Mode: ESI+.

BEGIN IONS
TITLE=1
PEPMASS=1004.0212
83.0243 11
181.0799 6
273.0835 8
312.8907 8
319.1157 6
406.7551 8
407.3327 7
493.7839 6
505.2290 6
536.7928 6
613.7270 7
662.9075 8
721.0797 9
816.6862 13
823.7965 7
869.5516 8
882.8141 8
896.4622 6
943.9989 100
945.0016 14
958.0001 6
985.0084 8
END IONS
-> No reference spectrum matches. No formula scored well. Neutral losses: C2H4O2 to 943.9989. Low-mass fragments fit 83.0243 C3H3N2O+. RT 240 s.

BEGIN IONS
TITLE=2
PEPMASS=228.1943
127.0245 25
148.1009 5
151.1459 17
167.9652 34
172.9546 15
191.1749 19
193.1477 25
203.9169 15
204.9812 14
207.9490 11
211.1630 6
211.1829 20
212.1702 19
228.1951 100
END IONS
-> Best ion formula, uncertain: C13H26NO2+. A better scan would help confirm this. RT 270 s.

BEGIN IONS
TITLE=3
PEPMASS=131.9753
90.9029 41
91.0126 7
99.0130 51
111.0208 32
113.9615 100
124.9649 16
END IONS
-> Likely inorganic or metal-containing ion. (p = 0.80). RT 281 s.

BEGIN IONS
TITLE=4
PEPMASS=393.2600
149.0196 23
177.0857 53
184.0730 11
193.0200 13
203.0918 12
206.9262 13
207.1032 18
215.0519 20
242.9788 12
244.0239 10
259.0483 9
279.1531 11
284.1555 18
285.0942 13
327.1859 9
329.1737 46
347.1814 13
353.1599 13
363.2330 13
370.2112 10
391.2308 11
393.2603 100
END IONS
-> Best ion formula, uncertain: C21H38NaO5+. Another ion of the same compound would help confirm this. Some main peaks are unassigned, so the spectrum may be mixed. RT 362 s.

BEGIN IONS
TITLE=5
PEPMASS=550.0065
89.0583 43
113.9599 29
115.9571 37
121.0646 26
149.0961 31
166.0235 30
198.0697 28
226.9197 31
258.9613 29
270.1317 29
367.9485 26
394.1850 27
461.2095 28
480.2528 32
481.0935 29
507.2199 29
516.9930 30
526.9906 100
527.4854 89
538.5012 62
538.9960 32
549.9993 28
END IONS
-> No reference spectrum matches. No formula scored well. Low-mass fragments fit 166.0235 C6H4N3O3+. RT 382 s.

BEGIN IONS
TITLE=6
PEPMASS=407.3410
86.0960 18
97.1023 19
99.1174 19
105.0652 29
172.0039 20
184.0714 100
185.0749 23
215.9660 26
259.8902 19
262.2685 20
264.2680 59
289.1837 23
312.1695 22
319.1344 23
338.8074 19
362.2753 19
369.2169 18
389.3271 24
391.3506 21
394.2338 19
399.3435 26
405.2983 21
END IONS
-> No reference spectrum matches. No formula scored well. Low-mass fragments fit 105.0652 C3H9N2O2+, 99.1174 C7H15+, 86.0960 C5H12N+. RT 420 s.

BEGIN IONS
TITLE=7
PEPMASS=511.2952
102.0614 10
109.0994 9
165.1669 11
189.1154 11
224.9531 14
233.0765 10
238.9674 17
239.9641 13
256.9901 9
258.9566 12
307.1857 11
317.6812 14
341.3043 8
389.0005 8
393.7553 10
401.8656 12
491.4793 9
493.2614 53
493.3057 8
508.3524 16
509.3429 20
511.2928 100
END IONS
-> Best ion formula, uncertain: C29H45NaO4P+. Another ion of the same compound would help confirm this. Some main peaks are unassigned, so the spectrum may be mixed. RT 467 s.

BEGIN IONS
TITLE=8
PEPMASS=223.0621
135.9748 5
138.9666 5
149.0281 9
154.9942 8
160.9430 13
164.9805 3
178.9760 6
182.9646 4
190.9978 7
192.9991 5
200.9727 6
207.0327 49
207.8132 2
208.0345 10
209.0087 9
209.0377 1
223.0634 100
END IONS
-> Likely siloxane background ion. A better scan would help confirm this. (p = 0.93). RT 480 s.

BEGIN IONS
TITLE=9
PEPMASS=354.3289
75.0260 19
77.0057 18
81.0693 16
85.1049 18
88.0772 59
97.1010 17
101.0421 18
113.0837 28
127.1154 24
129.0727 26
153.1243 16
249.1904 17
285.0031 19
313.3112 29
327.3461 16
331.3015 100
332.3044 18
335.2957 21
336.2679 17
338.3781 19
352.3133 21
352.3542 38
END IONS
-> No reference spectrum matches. No formula scored well. Low-mass fragments fit 97.1010 C7H13+, 81.0693 C6H9+. RT 494 s.

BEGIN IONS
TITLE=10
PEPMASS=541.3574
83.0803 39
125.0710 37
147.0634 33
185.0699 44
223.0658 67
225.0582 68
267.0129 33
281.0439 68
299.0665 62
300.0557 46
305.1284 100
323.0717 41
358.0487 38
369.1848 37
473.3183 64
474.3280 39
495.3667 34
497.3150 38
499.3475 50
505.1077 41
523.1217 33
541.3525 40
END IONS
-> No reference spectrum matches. No formula scored well. Neutral losses: C2H2O to 499.3475. RT 495 s.

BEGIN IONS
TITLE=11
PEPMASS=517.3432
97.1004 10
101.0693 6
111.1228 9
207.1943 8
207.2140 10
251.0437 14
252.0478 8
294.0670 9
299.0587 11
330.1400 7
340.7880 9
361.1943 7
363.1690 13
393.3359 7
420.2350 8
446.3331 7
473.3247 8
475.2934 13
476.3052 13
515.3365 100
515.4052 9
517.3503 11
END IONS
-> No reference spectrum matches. No formula scored well. Neutral losses: C3H6 to 475.2934. Low-mass fragments fit 97.1004 C7H13+. RT 521 s.

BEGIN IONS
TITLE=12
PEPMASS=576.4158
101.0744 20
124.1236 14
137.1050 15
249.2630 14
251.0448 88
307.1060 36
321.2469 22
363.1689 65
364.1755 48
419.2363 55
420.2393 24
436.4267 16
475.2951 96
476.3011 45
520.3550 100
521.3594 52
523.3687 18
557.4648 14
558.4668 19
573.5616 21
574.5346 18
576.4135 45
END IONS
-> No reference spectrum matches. No formula scored well. Neutral losses: C4H8 to 520.3550. RT 528 s.

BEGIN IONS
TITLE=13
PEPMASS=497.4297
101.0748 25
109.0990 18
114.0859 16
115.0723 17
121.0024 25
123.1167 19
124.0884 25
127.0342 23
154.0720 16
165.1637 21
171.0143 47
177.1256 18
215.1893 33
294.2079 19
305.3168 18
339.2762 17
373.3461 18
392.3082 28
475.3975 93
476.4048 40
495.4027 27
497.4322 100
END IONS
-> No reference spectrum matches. No formula scored well. Low-mass fragments fit 165.1637 C12H21+, 123.1167 C9H15+. RT 531 s.

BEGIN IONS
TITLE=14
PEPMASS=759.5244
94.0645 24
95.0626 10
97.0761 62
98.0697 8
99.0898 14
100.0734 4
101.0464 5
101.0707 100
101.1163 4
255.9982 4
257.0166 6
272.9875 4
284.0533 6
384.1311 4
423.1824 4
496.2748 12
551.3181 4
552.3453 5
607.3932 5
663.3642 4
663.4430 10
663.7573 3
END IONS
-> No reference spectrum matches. No formula scored well. Low-mass fragments fit 101.0707 C4H9N2O+, 97.0761 C5H9N2+, 94.0645 C6H8N+. RT 590 s.

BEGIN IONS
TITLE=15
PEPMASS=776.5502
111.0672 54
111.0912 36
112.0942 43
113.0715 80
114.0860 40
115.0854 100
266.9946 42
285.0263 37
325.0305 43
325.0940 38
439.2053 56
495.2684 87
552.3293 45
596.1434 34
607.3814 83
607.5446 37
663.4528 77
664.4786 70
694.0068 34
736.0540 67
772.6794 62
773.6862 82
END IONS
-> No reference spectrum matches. No formula scored well. Low-mass fragments fit 115.0854 C5H11N2O+, 113.0715 C5H9N2O+, 111.0912 C6H11N2+. RT 594 s.

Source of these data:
Sample origin: Homo sapiens
Mass spectrometer: maXis
Preparation in this study: Saliva extracted with methanol-water (4:1); reverse-phase C18 LC-MS/MS, positive electrospray ionisation, maXis QTOF; features processed with MZmine2 and GNPS.
Clinical group: severe dental caries
Dentition stage: Primary
Extract: methanol-water (4:1)
Method: C18 reverse phase, ESI positive, maXis
Material: saliva
Data set: Children Saliva
